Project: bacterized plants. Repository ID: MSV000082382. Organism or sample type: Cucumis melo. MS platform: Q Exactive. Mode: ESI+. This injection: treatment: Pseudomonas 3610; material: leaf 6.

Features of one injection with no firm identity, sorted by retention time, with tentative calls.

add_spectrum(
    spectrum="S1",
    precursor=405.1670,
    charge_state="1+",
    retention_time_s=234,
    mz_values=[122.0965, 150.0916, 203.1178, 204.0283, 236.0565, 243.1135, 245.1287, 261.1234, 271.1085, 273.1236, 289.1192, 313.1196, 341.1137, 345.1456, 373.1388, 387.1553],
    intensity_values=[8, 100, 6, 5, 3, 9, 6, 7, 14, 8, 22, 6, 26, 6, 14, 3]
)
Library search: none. Formula candidates: C20H25N2O7+ (score 0.60, explains 93%). If right, neutral C20H24N2O7, [M+H]+. Under C20H25N2O7+: fragments: 373.1388 C19H21N2O6+, 345.1456 C18H21N2O5+, 341.1137 C18H17N2O5+, 313.1196 C17H17N2O4+, 289.1192 C15H17N2O4+, 273.1236 C15H17N2O3+, 271.1085 C15H15N2O3+, 261.1234 C14H17N2O3+, 245.1287 C14H17N2O2+, 243.1135 C14H15N2O2+, 203.1178 C12H15N2O+, 150.0916 C9H12NO+, 122.0965 C8H12N+.

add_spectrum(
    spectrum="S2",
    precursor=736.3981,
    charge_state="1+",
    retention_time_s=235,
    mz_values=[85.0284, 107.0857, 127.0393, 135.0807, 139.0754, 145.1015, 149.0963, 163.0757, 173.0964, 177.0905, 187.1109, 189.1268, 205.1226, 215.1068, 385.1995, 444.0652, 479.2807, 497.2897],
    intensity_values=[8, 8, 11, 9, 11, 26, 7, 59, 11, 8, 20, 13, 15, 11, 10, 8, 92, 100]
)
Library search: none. Formula: undetermined. Low-mass fragments fit 149.0963 C10H13O+, 145.1015 C11H13+, 135.0807 C9H11O+, 127.0393 C6H7O3+, 107.0857 C8H11+, 85.0284 C4H5O2+.

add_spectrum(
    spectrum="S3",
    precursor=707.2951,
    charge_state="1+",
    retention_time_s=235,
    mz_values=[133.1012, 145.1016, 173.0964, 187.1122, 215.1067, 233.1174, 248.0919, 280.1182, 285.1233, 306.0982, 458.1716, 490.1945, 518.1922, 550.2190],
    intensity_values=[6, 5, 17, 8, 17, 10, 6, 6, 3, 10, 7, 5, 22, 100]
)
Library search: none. Formula: undetermined. Low-mass fragments fit 145.1016 C11H13+, 133.1012 C10H13+.

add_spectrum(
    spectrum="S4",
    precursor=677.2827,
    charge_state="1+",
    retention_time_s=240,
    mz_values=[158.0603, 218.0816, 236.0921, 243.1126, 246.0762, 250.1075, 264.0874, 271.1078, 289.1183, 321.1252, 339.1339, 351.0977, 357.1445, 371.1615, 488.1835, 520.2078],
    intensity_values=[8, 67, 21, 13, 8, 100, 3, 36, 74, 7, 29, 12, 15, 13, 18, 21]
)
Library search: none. Formula candidates: C35H41N4O10+ (score 0.13, explains 100%).

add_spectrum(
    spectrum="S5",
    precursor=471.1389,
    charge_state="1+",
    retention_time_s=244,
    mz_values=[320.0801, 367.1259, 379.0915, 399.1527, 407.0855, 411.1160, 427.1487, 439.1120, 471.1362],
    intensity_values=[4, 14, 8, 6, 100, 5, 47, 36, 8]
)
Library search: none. Formula candidates: C27H23N2O4S+ (score 0.11, explains 100%); C21H24N2NaO9+ (score 0.10, explains 100%). Precursor loses CH4O to 439.1120, CO2 to 427.1487.

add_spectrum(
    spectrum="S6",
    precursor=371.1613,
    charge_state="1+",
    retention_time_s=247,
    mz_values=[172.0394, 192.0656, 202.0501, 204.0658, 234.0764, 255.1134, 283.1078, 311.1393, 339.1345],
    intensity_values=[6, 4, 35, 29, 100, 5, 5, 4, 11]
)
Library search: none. Formula candidates: C20H23N2O5+ (score 0.62, explains 94%). If right, neutral C20H22N2O5, [M+H]+. Under C20H23N2O5+: fragments: 339.1345 C19H19N2O4+, 311.1393 C18H19N2O3+, 283.1078 C16H15N2O3+, 255.1134 C15H15N2O2+, 234.0764 C12H12NO4+, 204.0658 C11H10NO3+, 202.0501 C11H8NO3+, 192.0656 C10H10NO3+, 172.0394 C10H6NO2+. Precursor loses CH4O to 339.1345.

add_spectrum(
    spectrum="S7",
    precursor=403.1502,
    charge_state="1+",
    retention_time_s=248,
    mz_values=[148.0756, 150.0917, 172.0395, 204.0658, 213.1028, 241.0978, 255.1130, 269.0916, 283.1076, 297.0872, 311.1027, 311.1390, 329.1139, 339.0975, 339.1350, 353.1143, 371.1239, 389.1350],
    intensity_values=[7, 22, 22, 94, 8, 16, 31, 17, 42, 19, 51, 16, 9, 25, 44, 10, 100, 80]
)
Best ion formula, uncertain: C20H23N2O7+. Confidence 0.63.
Fragment ions: 148.0756: C9H10NO+; 150.0917: C9H12NO+; 172.0395: C10H6NO2+; 204.0658: C11H10NO3+; 213.1028: C13H13N2O+; 241.0978: C14H13N2O2+; 255.1130: C15H15N2O2+; 269.0916: C15H13N2O3+; 283.1076: C16H15N2O3+; 297.0872: C16H13N2O4+; 311.1027: C17H15N2O4+ (loss of C3H8O3); 311.1390: C18H19N2O3+ (loss of C2H4O4); 329.1139: C17H17N2O5+ (loss of C3H6O2); 339.0975: C18H15N2O5+ (loss of C2H8O2); 339.1350: C19H19N2O4+ (loss of CH2O2 + H2O); 353.1143: C19H17N2O5+ (loss of CH6O2); 371.1239: C19H19N2O6+ (loss of CH4O); 389.1350: C19H21N2O7+ (loss of CH2)

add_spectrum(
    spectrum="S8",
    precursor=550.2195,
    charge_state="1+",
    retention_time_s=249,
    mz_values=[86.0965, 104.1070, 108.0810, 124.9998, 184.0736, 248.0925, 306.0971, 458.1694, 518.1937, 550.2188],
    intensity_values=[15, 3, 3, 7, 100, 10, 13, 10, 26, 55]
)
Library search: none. Formula candidates: C29H32N3O8+ (score 0.38, explains 90%); C24H37N3NaO8S+ (score 0.11, explains 97%). Precursor loses CH4O to 518.1937. Low-mass fragments fit 86.0965 C5H12N+.

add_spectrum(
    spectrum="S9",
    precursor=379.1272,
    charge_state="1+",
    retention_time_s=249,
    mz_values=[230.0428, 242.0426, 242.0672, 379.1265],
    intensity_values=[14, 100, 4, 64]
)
Best ion formula, uncertain: C19H20N2NaO5+. This ion alone may not settle the call. Confidence 0.74.
Fragment ions: 230.0428: C10H9NNaO4+; 242.0426: C11H9NNaO4+; 379.1265: C19H20N2NaO5+ precursor

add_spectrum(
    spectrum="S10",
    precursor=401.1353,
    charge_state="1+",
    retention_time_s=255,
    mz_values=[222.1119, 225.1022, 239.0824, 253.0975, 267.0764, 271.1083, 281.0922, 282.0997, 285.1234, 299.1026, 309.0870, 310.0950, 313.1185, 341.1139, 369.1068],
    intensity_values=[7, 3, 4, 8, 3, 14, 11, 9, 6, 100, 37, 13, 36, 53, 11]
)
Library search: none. Formula candidates: C20H21N2O7+ (score 0.65, explains 95%). If right, neutral C20H20N2O7, [M+H]+. Under C20H21N2O7+: main product ions: 341.1139 C18H17N2O5+, 313.1185 C17H17N2O4+, 309.0870 C17H13N2O4+, 299.1026 C16H15N2O4+, 285.1234 C16H17N2O3+, 281.0922 C16H13N2O3+, 271.1083 C15H15N2O3+, 253.0975 C15H13N2O2+, 222.1119 C12H16NO3+. Precursor loses C2H4O2 to 341.1139.

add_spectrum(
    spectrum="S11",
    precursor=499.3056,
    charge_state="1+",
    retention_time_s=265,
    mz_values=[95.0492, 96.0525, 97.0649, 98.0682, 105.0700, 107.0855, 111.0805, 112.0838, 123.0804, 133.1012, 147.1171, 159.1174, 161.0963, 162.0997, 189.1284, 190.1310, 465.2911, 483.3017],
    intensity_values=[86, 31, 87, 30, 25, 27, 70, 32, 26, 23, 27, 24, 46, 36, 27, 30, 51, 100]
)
C30H43O6+; most likely C30H42O6 as [M+H]+. No structure assigned. Likely class: Steroids and steroid derivatives. Confidence 0.78.
Ranked candidates for C30H42O6 [M+H]+: 14% C=C(C)C=CC(=O)C(C)(O)C1C(O)CC2(C)C3CC=C4C(CC(O)C(=O)C4(C)C)C3(C)C(=O)CC12C; 86% something else
Fragment ions: 95.0492: C6H7O+; 97.0649: C6H9O+; 105.0700: C8H9+; 107.0855: C8H11+; 111.0805: C7H11O+; 123.0804: C8H11O+; 133.1012: C10H13+; 147.1171: C11H15+; 159.1174: C12H15+; 161.0963: C11H13O+; 189.1284: C13H17O+

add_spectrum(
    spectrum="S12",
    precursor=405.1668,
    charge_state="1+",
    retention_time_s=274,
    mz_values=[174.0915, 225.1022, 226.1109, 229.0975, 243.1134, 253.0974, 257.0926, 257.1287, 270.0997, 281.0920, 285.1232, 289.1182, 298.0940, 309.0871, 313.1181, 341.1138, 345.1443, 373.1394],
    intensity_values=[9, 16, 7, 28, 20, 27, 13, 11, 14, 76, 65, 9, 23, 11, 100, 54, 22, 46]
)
C20H25N2O7+; most likely C20H24N2O7 as [M+H]+. No structure assigned. Confidence 0.73.
Fragment ions: 174.0915: C11H12NO+; 225.1022: C14H13N2O+; 229.0975: C13H13N2O2+; 243.1134: C14H15N2O2+; 253.0974: C15H13N2O2+; 257.0926: C14H13N2O3+; 257.1287: C15H17N2O2+; 270.0997: C15H14N2O3+•; 285.1232: C16H17N2O3+; 289.1182: C15H17N2O4+; 298.0940: C16H14N2O4+•; 309.0871: C17H13N2O4+ (loss of C3H12O3); 313.1181: C17H17N2O4+ (loss of C3H8O3); 341.1138: C18H17N2O5+ (loss of C2H8O2); 345.1443: C18H21N2O5+ (loss of C2H4O2); 373.1394: C19H21N2O6+ (loss of CH4O)

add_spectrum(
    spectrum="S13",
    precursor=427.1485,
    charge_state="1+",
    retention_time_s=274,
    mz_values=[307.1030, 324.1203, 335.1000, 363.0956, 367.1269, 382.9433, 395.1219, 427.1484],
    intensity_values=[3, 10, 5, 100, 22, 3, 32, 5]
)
Best ion formula, uncertain: C20H24N2NaO7+. This ion alone may not settle the call. Confidence 0.72.
Fragment ions: 324.1203: C17H19NNaO4+; 335.1000: C17H16N2NaO4+ (loss of C3H8O3); 367.1269: C18H20N2NaO5+ (loss of C2H4O2); 395.1219: C19H20N2NaO6+ (loss of CH4O); 427.1484: C20H24N2NaO7+ precursor

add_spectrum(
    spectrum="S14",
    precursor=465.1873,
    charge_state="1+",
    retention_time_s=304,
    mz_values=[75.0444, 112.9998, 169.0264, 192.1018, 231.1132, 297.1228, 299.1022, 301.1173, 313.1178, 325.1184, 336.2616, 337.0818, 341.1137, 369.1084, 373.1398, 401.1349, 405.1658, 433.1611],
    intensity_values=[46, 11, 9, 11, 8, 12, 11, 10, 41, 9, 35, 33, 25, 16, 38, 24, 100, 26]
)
Best ion formula, uncertain: C22H29N2O9+. Confidence 0.63.
Fragment ions: 75.0444: C3H7O2+; 192.1018: C11H14NO2+; 231.1132: C13H15N2O2+; 297.1228: C17H17N2O3+; 299.1022: C16H15N2O4+; 313.1178: C17H17N2O4+; 369.1084: C19H17N2O6+ (loss of C3H12O3); 373.1398: C19H21N2O6+ (loss of C3H8O3); 401.1349: C20H21N2O7+ (loss of C2H8O2); 405.1658: C20H25N2O7+ (loss of C2H4O2); 433.1611: C21H25N2O8+ (loss of CH4O)

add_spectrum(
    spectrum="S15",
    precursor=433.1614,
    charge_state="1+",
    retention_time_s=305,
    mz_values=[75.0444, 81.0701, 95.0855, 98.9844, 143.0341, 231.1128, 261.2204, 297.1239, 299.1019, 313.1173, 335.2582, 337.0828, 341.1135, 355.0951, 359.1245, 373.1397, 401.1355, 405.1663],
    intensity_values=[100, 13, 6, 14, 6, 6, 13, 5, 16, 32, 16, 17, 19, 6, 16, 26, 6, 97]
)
C21H25N2O8+; most likely C21H24N2O8 as [M+H]+. No structure assigned. Confidence 0.75.
Fragment ions: 75.0444: C3H7O2+; 81.0701: C6H9+; 95.0855: C7H11+; 143.0341: C6H7O4+; 231.1128: C13H15N2O2+; 297.1239: C17H17N2O3+; 299.1019: C16H15N2O4+; 337.0828: C18H13N2O5+ (loss of C3H12O3); 341.1135: C18H17N2O5+ (loss of C3H8O3); 359.1245: C18H19N2O6+ (loss of C3H6O2); 373.1397: C19H21N2O6+ (loss of C2H4O2); 401.1355: C20H21N2O7+ (loss of CH4O); 405.1663: C20H25N2O7+ (loss of CO)

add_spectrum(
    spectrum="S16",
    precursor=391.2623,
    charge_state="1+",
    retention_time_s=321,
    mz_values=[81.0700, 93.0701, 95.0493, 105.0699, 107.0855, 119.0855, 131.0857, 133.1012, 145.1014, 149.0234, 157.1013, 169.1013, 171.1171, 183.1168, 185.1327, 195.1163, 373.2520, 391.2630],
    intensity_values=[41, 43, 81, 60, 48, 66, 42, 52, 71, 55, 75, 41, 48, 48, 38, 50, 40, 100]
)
Best ion formula, uncertain: C27H35O2+. Confidence 0.81.
Fragment ions: 81.0700: C6H9+; 93.0701: C7H9+; 95.0493: C6H7O+; 105.0699: C8H9+; 107.0855: C8H11+; 119.0855: C9H11+; 131.0857: C10H11+; 133.1012: C10H13+; 145.1014: C11H13+; 157.1013: C12H13+; 169.1013: C13H13+; 171.1171: C13H15+; 183.1168: C14H15+; 185.1327: C14H17+; 195.1163: C15H15+; 373.2520: C27H33O+ (loss of H2O); 391.2630: C27H35O2+ precursor

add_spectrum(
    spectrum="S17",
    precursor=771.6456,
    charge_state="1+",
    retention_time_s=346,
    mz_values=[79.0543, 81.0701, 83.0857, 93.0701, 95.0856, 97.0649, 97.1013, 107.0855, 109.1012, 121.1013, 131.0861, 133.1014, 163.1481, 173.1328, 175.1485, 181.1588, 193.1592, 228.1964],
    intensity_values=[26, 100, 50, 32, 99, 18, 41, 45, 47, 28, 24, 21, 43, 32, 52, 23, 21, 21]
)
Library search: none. Formula: undetermined. Low-mass fragments fit 173.1328 C13H17+, 163.1481 C12H19+, 133.1014 C10H13+, 131.0861 C10H11+, 121.1013 C9H13+, 109.1012 C8H13+, 107.0855 C8H11+, 97.1013 C7H13+, 97.0649 C6H9O+, 95.0856 C7H11+, 93.0701 C7H9+, 83.0857 C6H11+, 81.0701 C6H9+, 79.0543 C6H7+.

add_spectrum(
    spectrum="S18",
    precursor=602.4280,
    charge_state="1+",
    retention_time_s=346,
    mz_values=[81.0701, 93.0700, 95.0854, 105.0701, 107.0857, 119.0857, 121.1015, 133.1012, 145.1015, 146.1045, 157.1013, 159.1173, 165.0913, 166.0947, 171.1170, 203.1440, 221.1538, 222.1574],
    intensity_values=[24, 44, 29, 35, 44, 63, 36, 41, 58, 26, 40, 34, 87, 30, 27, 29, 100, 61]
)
Ion formula C40H57O4+; adduct and structure open. Likely class: Prenol lipids. The selected precursor is its M+1 isotope peak. Confidence 0.98.

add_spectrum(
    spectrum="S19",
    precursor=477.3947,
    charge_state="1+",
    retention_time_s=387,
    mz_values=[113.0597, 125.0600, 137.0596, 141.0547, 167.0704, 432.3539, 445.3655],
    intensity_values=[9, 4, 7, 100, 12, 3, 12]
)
C30H53O4+; most likely C30H52O4 as [M+H]+. No structure assigned. Confidence 0.87.
Fragment ions: 113.0597: C6H9O2+; 125.0600: C7H9O2+; 137.0596: C8H9O2+; 141.0547: C7H9O3+; 167.0704: C9H11O3+

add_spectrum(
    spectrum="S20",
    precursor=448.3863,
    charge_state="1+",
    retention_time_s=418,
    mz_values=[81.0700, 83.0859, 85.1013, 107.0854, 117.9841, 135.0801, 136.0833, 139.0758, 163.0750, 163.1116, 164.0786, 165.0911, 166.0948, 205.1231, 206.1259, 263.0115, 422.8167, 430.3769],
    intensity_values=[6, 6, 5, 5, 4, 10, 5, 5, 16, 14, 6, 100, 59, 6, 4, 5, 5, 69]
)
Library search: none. Formula: undetermined. Low-mass fragments fit 163.1116 C11H15O+, 139.0758 C8H11O2+, 83.0859 C6H11+, 81.0700 C6H9+.

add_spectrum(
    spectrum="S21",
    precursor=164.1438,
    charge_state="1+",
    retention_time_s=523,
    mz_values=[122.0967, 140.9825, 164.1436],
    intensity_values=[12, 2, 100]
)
C11H18N+; most likely C11H17N as [M+H]+. No structure assigned. Confidence 0.88.
Fragment ions: 122.0967: C8H12N+ (loss of C3H6); 164.1436: C11H18N+ precursor
